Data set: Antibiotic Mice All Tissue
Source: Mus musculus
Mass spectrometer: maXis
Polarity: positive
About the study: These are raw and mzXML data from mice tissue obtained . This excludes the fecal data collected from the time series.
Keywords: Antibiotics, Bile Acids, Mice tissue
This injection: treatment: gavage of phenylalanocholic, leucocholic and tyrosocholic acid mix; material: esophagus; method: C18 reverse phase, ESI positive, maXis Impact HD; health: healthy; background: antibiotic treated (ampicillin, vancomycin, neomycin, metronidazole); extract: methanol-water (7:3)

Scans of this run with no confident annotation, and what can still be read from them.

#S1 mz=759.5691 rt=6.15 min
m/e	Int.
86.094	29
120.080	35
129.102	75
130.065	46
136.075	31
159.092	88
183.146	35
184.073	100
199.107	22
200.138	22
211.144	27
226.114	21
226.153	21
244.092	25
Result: Small ions: 130.065 C9H8N+. Commonly read as 130.065 (indole methylene), though other structures fit.

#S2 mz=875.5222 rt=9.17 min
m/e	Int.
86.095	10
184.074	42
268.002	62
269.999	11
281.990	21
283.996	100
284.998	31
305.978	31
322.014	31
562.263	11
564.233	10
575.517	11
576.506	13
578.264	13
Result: Small ions: 86.095 C5H12N+.

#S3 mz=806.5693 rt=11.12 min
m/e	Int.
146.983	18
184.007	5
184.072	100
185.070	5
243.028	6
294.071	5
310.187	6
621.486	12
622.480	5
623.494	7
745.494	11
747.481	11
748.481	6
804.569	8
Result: Likely formula C46H80NO8P ([M+H]+, ion C46H81NO8P+). Likely class: Glycerophospholipids.
Peak assignments: 294.071 C10H17NO7P+ | 146.983 C4H4O4P+
